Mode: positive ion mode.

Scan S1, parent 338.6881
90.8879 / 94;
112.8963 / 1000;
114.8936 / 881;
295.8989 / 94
Likely inorganic or metal-containing ion. Confidence 0.65. It comes off at 1295 s. CE 35.

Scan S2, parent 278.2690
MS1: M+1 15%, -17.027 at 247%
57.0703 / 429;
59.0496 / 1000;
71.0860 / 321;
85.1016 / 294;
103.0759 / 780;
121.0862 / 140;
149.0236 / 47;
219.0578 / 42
Peaks explained: 103.0759 C5H11O2+, 59.0496 C3H7O+, 57.0703 C4H9+. [M+NH4]+ of C15H32O3; a weak lead is 1-[2-(2-methoxyethoxy)ethoxy]decane, CCCCCCCCCCOCCOCCOC or something close to it. Likely class: Organooxygen compounds. Confidence 0.52. It comes off at 1298 s. CE 35.
Candidates for C15H32O3 [M+NH4]+, with the chance of each: 52% 1-[2-(2-methoxyethoxy)ethoxy]decane, CCCCCCCCCCOCCOCCOC; 4% 2-(1-decoxypropan-2-yloxy)ethanol, CCCCCCCCCCOCC(C)OCCO; 44% none of these

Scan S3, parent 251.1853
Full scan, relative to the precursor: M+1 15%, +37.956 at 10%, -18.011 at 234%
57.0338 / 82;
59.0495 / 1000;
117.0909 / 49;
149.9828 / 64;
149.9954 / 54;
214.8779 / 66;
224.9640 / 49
Fragment formulas: 117.0909 C6H13O2+, 59.0495 C3H7O+, 57.0338 C3H5O+. [M+H]+ of C12H26O5; a weak lead is Tetrapropylene glycol, CC(O)COC(C)COC(C)COC(C)CO or something close to it. Confidence 0.51. It comes off at 1299 s. CE 35.
Candidates for C12H26O5 [M+H]+, with the chance of each: 32% Tetrapropylene glycol, CC(O)COC(C)COC(C)COC(C)CO; 7% CC(O)COCC(C)OC(C)COCC(C)O; 6% 1-[2-[2-(2-hydroxypropoxy)propoxy]propoxy]propan-2-ol, CC(O)COCC(C)OCC(C)OCC(C)O; 4% 3-[3-[3-(3-hydroxypropoxy)propoxy]propoxy]propan-1-ol, OCCCOCCCOCCCOCCCO; 51% none of these

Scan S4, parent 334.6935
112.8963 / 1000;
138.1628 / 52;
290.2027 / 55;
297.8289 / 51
Likely inorganic or metal-containing ion. Confidence 0.65. It comes off at 1296 s. CE 35.

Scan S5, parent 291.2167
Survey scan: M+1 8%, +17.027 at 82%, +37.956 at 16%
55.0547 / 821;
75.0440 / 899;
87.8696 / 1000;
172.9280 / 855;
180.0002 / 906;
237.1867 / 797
Losses from the precursor: 3 H2O to 237.1867. Best ion formula, uncertain: C15H31O5+. Some main peaks are unassigned, so the spectrum may be mixed. It comes off at 1296 s. CE 35.

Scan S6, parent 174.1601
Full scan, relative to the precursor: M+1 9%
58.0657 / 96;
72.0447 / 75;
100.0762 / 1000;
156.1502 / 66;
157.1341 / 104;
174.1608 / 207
Losses from the precursor: NH3 to 157.1341. [M+H]+ of C8H19N3O; best candidate, uncertain: N-[3-(3-aminopropylamino)propyl]acetamide, CC(=O)NCCCNCCCN. Likely class: Carboxylic acids and derivatives. Confidence 0.52. It comes off at 1298 s. CE 35.
Candidates for C8H19N3O [M+H]+, with the chance of each: 52% N-[3-(3-aminopropylamino)propyl]acetamide, CC(=O)NCCCNCCCN; 48% none of these

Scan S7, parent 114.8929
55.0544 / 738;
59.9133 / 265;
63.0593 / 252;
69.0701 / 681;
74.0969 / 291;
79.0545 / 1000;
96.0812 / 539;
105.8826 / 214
Formula: undetermined. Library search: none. It comes off at 1299 s. CE 35.

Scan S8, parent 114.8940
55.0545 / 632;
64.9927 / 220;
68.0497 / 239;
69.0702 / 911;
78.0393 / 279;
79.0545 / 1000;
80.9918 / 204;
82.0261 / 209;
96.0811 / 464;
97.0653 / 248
Formula: undetermined. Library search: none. It comes off at 1297 s. CE 35.

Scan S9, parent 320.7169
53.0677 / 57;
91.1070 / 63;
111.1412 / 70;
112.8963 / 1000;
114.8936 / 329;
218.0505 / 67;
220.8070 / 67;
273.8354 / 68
Likely inorganic or metal-containing ion. Confidence 0.65. It comes off at 1296 s. CE 35.

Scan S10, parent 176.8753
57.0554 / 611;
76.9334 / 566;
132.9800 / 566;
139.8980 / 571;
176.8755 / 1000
Likely inorganic or metal-containing ion. Confidence 0.65. It comes off at 1295 s. CE 35.

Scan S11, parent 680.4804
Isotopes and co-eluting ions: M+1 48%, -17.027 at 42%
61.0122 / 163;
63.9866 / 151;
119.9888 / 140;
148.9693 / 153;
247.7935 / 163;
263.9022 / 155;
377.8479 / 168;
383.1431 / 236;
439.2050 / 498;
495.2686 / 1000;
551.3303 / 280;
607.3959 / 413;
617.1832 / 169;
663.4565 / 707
Losses from the precursor: NH3 to 663.4565. Ion C42H67NO4P+, likely [M+NH4]+ of C42H63O4P; structure open. Confidence 0.83. It comes off at 1297 s. CE 35.
Candidates for C42H63O4P [M+NH4]+, with the chance of each: 30% Tris(2,4-di-tert-butylphenyl)phosphate, CC(C)(C)c1ccc(OP(=O)(Oc2ccc(C(C)(C)C)cc2C(C)(C)C)Oc2ccc(C(C)(C)C)cc2C(C)(C)C)c(C(C)(C)C)c1; 70% none of these

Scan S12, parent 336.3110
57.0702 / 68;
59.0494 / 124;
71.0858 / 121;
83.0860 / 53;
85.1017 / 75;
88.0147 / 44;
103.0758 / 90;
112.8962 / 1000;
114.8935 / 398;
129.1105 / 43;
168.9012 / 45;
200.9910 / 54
Best ion formula, uncertain: C18H42NO4+. Some main peaks are unassigned, so the spectrum may be mixed. The spectrum may be mixed. It comes off at 1296 s. CE 35.

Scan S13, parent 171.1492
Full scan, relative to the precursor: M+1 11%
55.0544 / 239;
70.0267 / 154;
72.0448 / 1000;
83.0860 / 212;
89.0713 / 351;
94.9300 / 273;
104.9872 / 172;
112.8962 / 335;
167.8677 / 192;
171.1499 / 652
Fragment formulas: 89.0713 C3H9N2O+, 83.0860 C6H11+, 72.0448 C3H6NO+, 55.0544 C4H7+. [M+H]+ of C9H18N2O; best candidate, uncertain: 3-Cyclohexyl-1,1-dimethylurea, CN(C)C(=O)NC1CCCCC1. Confidence 0.60. It comes off at 1296 s. CE 35.
Candidates for C9H18N2O [M+H]+, with the chance of each: 60% 3-Cyclohexyl-1,1-dimethylurea, CN(C)C(=O)NC1CCCCC1; 5% N,N,4,4,6-pentamethyl-5,6-dihydro-1,3-oxazin-2-amine, CC1CC(C)(C)N=C(N(C)C)O1; 35% none of these

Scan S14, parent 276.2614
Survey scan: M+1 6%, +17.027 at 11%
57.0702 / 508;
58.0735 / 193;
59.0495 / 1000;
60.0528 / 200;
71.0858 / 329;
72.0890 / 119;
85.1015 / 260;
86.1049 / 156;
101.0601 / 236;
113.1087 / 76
Ion C16H35O3+, likely [M+H]+ of C16H34O3; structure open. What was isolated is the M+1 isotope of that ion. Confidence 0.90. It comes off at 1298 s. CE 35.

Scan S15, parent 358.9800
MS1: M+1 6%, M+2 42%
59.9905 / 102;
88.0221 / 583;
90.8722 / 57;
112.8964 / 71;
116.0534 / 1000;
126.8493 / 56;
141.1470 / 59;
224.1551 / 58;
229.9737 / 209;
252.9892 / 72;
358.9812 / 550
Probably not a sample metabolite as such: aluminium adduct ion, AlC15H8O7S+. Confidence 0.62. It comes off at 1299 s. CE 35.

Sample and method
Organism: Vibrio cholerae
Acquired on: Thermo Fusion Orbitrap
Study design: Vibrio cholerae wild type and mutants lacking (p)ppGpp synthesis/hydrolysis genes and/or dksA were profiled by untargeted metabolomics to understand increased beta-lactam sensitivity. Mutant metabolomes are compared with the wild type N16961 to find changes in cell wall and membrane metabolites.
Run details: method: hilic pos; strain: N16961 background; material: bacterial cells; factor: mutanat; sample source: Bacterial origin
Project: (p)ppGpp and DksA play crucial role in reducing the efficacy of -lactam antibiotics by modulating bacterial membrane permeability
